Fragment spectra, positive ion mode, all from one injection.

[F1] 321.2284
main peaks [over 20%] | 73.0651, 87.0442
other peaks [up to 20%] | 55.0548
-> Ion C16H33O6+, likely [M+H]+ of C16H32O6; structure open. Estimated probability 0.84. Retention time: 3.0 min.
Fragment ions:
87.0442: C4H7O2+
73.0651: C4H9O+
55.0548: C4H7+

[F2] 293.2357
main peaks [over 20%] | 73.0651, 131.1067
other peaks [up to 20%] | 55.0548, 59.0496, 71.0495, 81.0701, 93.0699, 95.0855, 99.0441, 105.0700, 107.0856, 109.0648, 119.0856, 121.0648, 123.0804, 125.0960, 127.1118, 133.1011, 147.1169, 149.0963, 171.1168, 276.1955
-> By mass alone: 93.0699 C7H9+, 81.0701 C6H9+, 73.0651 C4H9O+, 55.0548 C4H7+. Retention time: 2.9 min.

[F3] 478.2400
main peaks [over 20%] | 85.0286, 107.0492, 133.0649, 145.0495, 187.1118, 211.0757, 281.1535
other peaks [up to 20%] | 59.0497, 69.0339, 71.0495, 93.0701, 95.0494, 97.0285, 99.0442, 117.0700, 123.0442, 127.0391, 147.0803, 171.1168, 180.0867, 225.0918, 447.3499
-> [M+NH4]+ of C25H32O8; a weak lead is Aceroside I, OCC1OC(Oc2ccc3cc2Oc2ccc(cc2)CCC(O)CCCC3)C(O)C(O)C1O or something close to it. Estimated probability 0.52. Retention time: 3.1 min.
Candidates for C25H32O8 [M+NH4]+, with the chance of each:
Aceroside I, OCC1OC(Oc2ccc3cc2Oc2ccc(cc2)CCC(O)CCCC3)C(O)C(O)C1O, p=20%
Aceroside B1, OCC1OC(Oc2ccc3cc2Oc2ccc(cc2)CCCCC(O)CC3)C(O)C(O)C1O, p=10%
OCC1OC(Oc2cc3ccc2Oc2ccc(cc2)CCC(O)CCCC3)C(O)C(O)C1O, p=3%
none of these, p=67%
Fragment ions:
281.1535: C19H21O2+
225.0918: C15H13O2+
211.0757: C14H11O2+
187.1118: C13H15O+
180.0867: C6H14NO5+
171.1168: C13H15+
147.0803: C10H11O+
145.0495: C6H9O4+
133.0649: C9H9O+
127.0391: C6H7O3+
123.0442: C7H7O2+
117.0700: C9H9+
107.0492: C7H7O+
99.0442: C5H7O2+
97.0285: C5H5O2+
95.0494: C6H7O+
93.0701: C7H9+
85.0286: C4H5O2+
71.0495: C4H7O+
69.0339: C4H5O+
59.0497: C3H7O+

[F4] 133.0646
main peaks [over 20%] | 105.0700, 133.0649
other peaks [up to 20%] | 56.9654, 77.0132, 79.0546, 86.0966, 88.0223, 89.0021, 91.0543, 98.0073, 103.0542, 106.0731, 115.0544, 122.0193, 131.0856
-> Losses from the precursor: CO to 105.0700, C2H2O to 91.0543. By mass alone: 105.0700 C8H9+, 91.0543 C7H7+, 86.0966 C5H12N+, 79.0546 C6H7+. Retention time: 2.9 min.

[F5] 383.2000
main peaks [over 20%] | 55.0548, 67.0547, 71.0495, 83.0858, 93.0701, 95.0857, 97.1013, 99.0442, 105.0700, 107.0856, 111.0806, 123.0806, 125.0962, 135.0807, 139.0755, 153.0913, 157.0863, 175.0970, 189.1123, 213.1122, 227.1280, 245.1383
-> Ranked ion formulas (unconfirmed): C19H31N2O4S+ (score 0.31, explains 96%). By mass alone: 157.0863 C8H13O3+, 135.0807 C9H11O+, 111.0806 C7H11O+, 107.0856 C8H11+, 105.0700 C8H9+, 97.1013 C7H13+, 95.0857 C7H11+, 93.0701 C7H9+, 83.0858 C6H11+, 71.0495 C4H7O+, 67.0547 C5H7+, 55.0548 C4H7+. Retention time: 3.8 min.

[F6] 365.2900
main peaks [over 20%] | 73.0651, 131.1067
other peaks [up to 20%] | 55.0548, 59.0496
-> Ion C19H41O6+, likely [M+H]+ of C19H40O6; structure open. Class: Organooxygen compounds. Estimated probability 0.71. Retention time: 3.4 min.
Candidates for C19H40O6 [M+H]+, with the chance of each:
OCCCCOCCCCOCCCCOCCCCOCCCO (in silico), p=11%
COC(C)COC(C)COCCCCCCOCC(C)OCC(C)O, p=8%
none of these, p=81%
Fragment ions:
131.1067: C7H15O2+
73.0651: C4H9O+
59.0496: C3H7O+
55.0548: C4H7+

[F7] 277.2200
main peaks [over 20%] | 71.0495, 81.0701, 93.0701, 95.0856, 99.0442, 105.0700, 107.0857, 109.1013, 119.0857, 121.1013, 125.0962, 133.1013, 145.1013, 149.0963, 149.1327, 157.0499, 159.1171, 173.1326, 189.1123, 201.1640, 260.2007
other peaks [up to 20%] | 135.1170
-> By mass alone: 71.0495 C4H7O+. Retention time: 3.5 min.

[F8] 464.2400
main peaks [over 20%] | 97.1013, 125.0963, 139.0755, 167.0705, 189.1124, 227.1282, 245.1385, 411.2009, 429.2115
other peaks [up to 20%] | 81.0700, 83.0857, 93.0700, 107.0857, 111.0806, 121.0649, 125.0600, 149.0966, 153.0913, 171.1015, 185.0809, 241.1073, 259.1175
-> Ranked ion formulas (unconfirmed): C21H39NO8P+ (score 0.53, explains 93%). If C21H39NO8P+: fragments: 245.1385 C12H21O5+, 241.1073 C12H17O5+, 227.1282 C12H19O4+, 189.1124 C9H17O4+, 185.0809 C9H13O4+, 171.1015 C9H15O3+, 167.0705 C9H11O3+, 153.0913 C9H13O2+, 149.0966 C10H13O+, 139.0755 C8H11O2+, 125.0600 C7H9O2+, 121.0649 C8H9O+, 111.0806 C7H11O+, 107.0857 C8H11+, 97.1013 C7H13+, 93.0700 C7H9+, 83.0857 C6H11+, 81.0700 C6H9+. Retention time: 3.4 min.

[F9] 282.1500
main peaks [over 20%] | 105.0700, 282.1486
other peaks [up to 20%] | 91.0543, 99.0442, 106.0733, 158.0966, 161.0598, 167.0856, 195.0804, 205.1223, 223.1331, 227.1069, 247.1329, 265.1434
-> Ion formula probably C18H20NO2+. Estimated probability 0.72. Retention time: 3.0 min.
Fragment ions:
282.1486: C18H20NO2+ precursor
227.1069: C15H15O2+ (C3H5N lost)
195.0804: C14H11O+ (C4H9NO lost)
167.0856: C13H11+
161.0598: C10H9O2+
158.0966: C11H12N+
105.0700: C8H9+
99.0442: C5H7O2+
91.0543: C7H7+

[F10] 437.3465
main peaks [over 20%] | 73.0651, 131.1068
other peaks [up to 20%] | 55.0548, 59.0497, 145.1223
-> Ion formula probably C23H49O7+. Estimated probability 0.65. Retention time: 3.9 min.
Fragment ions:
131.1068: C7H15O2+
73.0651: C4H9O+
59.0497: C3H7O+
55.0548: C4H7+

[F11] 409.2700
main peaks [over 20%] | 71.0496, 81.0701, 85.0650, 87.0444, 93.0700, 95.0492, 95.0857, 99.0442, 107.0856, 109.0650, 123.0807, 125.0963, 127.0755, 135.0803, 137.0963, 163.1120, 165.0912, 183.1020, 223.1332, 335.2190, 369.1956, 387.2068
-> By mass alone: 163.1120 C11H15O+, 137.0963 C9H13O+, 109.0650 C7H9O+, 107.0856 C8H11+, 99.0442 C5H7O2+, 95.0857 C7H11+, 93.0700 C7H9+, 87.0444 C4H7O2+, 85.0650 C5H9O+, 81.0701 C6H9+, 71.0496 C4H7O+. Retention time: 3.8 min.

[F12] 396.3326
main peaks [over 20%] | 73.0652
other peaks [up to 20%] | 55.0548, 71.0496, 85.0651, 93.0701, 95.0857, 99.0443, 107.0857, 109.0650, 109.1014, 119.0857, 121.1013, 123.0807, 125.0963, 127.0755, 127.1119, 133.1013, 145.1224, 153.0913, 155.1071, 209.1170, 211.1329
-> By mass alone: 109.0650 C7H9O+, 107.0857 C8H11+, 99.0443 C5H7O2+, 95.0857 C7H11+, 93.0701 C7H9+, 85.0651 C5H9O+, 73.0652 C4H9O+, 55.0548 C4H7+. Retention time: 3.6 min.

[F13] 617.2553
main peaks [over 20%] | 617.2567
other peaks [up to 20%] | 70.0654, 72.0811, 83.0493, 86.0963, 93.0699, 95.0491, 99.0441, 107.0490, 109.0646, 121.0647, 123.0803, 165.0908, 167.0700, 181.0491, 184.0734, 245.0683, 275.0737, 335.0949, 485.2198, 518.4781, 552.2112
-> By mass alone: 93.0699 C7H9+, 86.0963 C5H12N+, 83.0493 C5H7O+, 72.0811 C4H10N+, 70.0654 C4H8N+. Retention time: 3.3 min.

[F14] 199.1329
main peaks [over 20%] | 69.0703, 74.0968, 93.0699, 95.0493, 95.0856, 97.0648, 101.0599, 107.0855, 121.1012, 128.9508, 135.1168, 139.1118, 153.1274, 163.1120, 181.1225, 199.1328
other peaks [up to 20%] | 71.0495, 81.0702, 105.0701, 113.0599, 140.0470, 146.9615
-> Ion C11H19O3+, likely [M+H]+ of C11H18O3; structure open. Estimated probability 0.84. Retention time: 3.2 min.
Fragment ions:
199.1328: C11H19O3+ precursor
181.1225: C11H17O2+ (H2O lost)
163.1120: C11H15O+ (2 H2O lost)
153.1274: C10H17O+ (CH2O2 lost)
139.1118: C9H15O+ (C2H4O2 lost)
135.1168: C10H15+ (CH2O2 + H2O lost)
113.0599: C6H9O2+ (C5H10O lost)
107.0855: C8H11+ (C3H8O3 lost)
105.0701: C8H9+ (C3H10O3 lost)
101.0599: C5H9O2+ (C6H10O lost)
97.0648: C6H9O+
95.0856: C7H11+
95.0493: C6H7O+
93.0699: C7H9+
81.0702: C6H9+
71.0495: C4H7O+
69.0703: C5H9+

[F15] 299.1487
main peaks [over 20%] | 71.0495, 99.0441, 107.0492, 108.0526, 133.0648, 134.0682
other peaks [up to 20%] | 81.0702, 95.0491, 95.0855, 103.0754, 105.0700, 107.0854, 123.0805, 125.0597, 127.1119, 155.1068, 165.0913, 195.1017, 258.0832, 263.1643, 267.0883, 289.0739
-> Ion formula probably C15H23O6+. A better scan would help confirm this. Estimated probability 0.56. Retention time: 2.9 min.
Fragment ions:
195.1017: C11H15O3+
165.0913: C10H13O2+
155.1068: C9H15O2+
133.0648: C9H9O+
127.1119: C8H15O+
125.0597: C7H9O2+
107.0854: C8H11+
107.0492: C7H7O+
105.0700: C8H9+
103.0754: C5H11O2+
99.0441: C5H7O2+
95.0855: C7H11+
95.0491: C6H7O+
81.0702: C6H9+
71.0495: C4H7O+

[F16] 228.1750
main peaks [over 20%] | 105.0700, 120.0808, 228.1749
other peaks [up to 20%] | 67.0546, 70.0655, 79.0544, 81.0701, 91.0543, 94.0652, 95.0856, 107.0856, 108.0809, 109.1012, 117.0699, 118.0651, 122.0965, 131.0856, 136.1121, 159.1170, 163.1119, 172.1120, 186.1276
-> Ion C16H22N+, likely [M+H]+ of C16H21N; structure open. Estimated probability 0.79. Retention time: 3.3 min.
Fragment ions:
228.1749: C16H22N+ precursor
186.1276: C13H16N+ (C3H6 lost)
172.1120: C12H14N+ (C4H8 lost)
159.1170: C12H15+ (C4H7N lost)
136.1121: C9H14N+ (C7H8 lost)
131.0856: C10H11+ (C6H11N lost)
122.0965: C8H12N+
120.0808: C8H10N+
118.0651: C8H8N+
117.0699: C9H9+
109.1012: C8H13+
108.0809: C7H10N+
107.0856: C8H11+
105.0700: C8H9+
95.0856: C7H11+
94.0652: C6H8N+
91.0543: C7H7+
81.0701: C6H9+
79.0544: C6H7+
70.0655: C4H8N+
67.0546: C5H7+

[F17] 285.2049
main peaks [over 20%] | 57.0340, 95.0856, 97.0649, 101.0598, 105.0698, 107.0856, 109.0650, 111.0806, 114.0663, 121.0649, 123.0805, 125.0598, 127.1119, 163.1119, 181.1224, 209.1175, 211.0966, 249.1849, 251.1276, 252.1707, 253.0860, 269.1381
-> The ion is C16H29O4+. Estimated probability 0.93. Retention time: 2.9 min.
Fragment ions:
252.1707: C15H24O3+•
249.1849: C16H25O2+ (2 H2O lost)
181.1224: C11H17O2+
127.1119: C8H15O+
125.0598: C7H9O2+
121.0649: C8H9O+
111.0806: C7H11O+
109.0650: C7H9O+
107.0856: C8H11+
105.0698: C8H9+
101.0598: C5H9O2+
97.0649: C6H9O+
95.0856: C7H11+
57.0340: C3H5O+

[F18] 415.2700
main peaks [over 20%] | 99.0442, 415.2672
other peaks [up to 20%] | 71.0495, 73.0652, 81.0702, 93.0700, 95.0493, 95.0855, 97.0649, 107.0856, 109.0650, 111.0806, 121.1013, 123.0806, 125.0962, 127.0753, 135.0806, 149.0963, 153.0912, 183.1019, 189.1122, 209.1174
-> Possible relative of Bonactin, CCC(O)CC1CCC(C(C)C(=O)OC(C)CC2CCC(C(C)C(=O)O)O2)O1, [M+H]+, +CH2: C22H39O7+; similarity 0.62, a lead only. Ranked ion formulas (unconfirmed): C22H39O7+ (score 0.50, explains 100%). Top candidate: [M+H]+ of C22H38O7. If C22H39O7+: assigned ions: 209.1174 C12H17O3+, 189.1122 C9H17O4+, 183.1019 C10H15O3+, 153.0912 C9H13O2+, 149.0963 C10H13O+, 135.0806 C9H11O+, 127.0753 C7H11O2+, 111.0806 C7H11O+, 109.0650 C7H9O+, 107.0856 C8H11+, 99.0442 C5H7O2+, 97.0649 C6H9O+, 95.0855 C7H11+, 95.0493 C6H7O+, 93.0700 C7H9+, 81.0702 C6H9+, 73.0652 C4H9O+, 71.0495 C4H7O+. Retention time: 3.5 min.

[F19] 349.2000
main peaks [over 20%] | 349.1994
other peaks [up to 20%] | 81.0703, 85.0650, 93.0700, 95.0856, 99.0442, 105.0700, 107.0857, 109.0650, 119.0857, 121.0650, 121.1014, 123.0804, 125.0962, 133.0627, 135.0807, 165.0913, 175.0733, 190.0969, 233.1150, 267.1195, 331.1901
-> Ion formula probably C18H30NaO5+. Estimated probability 0.56. Retention time: 3.6 min.
Fragment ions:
349.1994: C18H30NaO5+ precursor
331.1901: C18H28NaO4+ (H2O lost)
267.1195: C12H20NaO5+ (C6H10 lost)
233.1150: C12H18NaO3+
175.0733: C9H12NaO2+
165.0913: C10H13O2+
135.0807: C9H11O+
133.0627: C7H10NaO+
121.0650: C8H9O+
119.0857: C9H11+
109.0650: C7H9O+
107.0857: C8H11+
105.0700: C8H9+
99.0442: C5H7O2+
95.0856: C7H11+
93.0700: C7H9+
85.0650: C5H9O+
81.0703: C6H9+

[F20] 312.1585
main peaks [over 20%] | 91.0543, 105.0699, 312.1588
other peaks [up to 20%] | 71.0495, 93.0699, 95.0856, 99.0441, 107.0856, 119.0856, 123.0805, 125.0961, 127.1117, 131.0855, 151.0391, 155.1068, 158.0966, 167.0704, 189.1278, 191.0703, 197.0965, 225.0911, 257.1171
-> Ranked ion formulas (unconfirmed): C19H22NO3+ (score 0.85, explains 100%); C11H26N3O5S+ (score 0.10, explains 94%). Top candidate: [M+H]+ of C19H21NO3. If C19H22NO3+: main product ions: 257.1171 C16H17O3+, 225.0911 C15H13O2+, 197.0965 C14H13O+, 191.0703 C11H11O3+, 167.0704 C9H11O3+, 158.0966 C11H12N+, 155.1068 C9H15O2+, 151.0391 C8H7O3+, 131.0855 C10H11+, 127.1117 C8H15O+, 119.0856 C9H11+, 107.0856 C8H11+, 105.0699 C8H9+, 99.0441 C5H7O2+, 95.0856 C7H11+, 93.0699 C7H9+, 91.0543 C7H7+, 71.0495 C4H7O+. Retention time: 3.0 min.

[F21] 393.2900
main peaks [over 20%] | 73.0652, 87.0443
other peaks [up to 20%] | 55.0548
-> By mass alone: 87.0443 C4H7O2+, 73.0652 C4H9O+, 55.0548 C4H7+. Retention time: 3.7 min.

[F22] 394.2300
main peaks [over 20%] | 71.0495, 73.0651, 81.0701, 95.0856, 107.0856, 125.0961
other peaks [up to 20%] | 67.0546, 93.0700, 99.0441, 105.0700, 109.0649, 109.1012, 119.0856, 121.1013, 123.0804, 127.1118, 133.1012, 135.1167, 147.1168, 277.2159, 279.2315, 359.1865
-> By mass alone: 147.1168 C11H15+, 135.1167 C10H15+, 119.0856 C9H11+, 109.1012 C8H13+, 107.0856 C8H11+, 105.0700 C8H9+, 95.0856 C7H11+, 93.0700 C7H9+, 81.0701 C6H9+, 73.0651 C4H9O+, 71.0495 C4H7O+, 67.0546 C5H7+. Retention time: 3.9 min.

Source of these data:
Organism or sample type: Homo sapiens
Acquired on: Q Exactive
Preparation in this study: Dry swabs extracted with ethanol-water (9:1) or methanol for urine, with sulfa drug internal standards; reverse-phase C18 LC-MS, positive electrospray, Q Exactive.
Material: vagina
Extract: ethanol-water (9:1)
Clinical group: healthy
Method: C18 positive ESI, Q Exactive
Data set: Amerindians UrbanizationGradient
MassIVE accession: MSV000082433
